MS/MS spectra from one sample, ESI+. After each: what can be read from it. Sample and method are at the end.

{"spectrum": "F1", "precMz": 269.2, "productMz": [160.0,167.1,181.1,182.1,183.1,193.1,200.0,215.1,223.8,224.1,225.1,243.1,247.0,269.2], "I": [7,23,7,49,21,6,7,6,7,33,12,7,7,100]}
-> Ion formula probably C17H21N2O+. RT 3.0 min.

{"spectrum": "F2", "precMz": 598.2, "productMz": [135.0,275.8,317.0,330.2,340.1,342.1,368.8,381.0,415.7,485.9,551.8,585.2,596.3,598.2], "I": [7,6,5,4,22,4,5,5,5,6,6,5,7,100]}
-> Likely zafirlukast, COc1cc(C(=O)NS(=O)(=O)c2ccccc2C)ccc1Cc1cn(C)c2ccc(NC(=O)OC3CCCC3)cc12 (C31H33N3O6S, [M+Na]+). Confidence 0.71. RT 6.8 min.
Candidates for C31H33N3O6S [M+Na]+, with the chance of each: zafirlukast, COc1cc(C(=O)NS(=O)(=O)c2ccccc2C)ccc1Cc1cn(C)c2ccc(NC(=O)OC3CCCC3)cc12, p=71%; none of these, p=29%

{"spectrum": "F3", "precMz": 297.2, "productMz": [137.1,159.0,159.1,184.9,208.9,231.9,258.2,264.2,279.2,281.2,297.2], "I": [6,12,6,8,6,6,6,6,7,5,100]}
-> Ion formula probably C18H33O3+. RT 7.5 min.

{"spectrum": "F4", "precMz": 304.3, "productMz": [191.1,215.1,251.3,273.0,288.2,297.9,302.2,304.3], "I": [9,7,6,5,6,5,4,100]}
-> Ion formula probably C18H35NNaO+. Another ion of the same compound would help confirm this. RT 8.5 min.

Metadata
Acquired on: maXis
Preparation in this study: Compounds in DMSO at 10 mM, pooled from plate wells, analysed by LC-MS/MS on a maXis qTOF.
Run type: standard
Extract: DMSO
Source collection: NIH clinical collection plate
Material: pooled drug library compounds in DMSO
Study: FDA(Selleckchemicals) NIHcollectionIandII
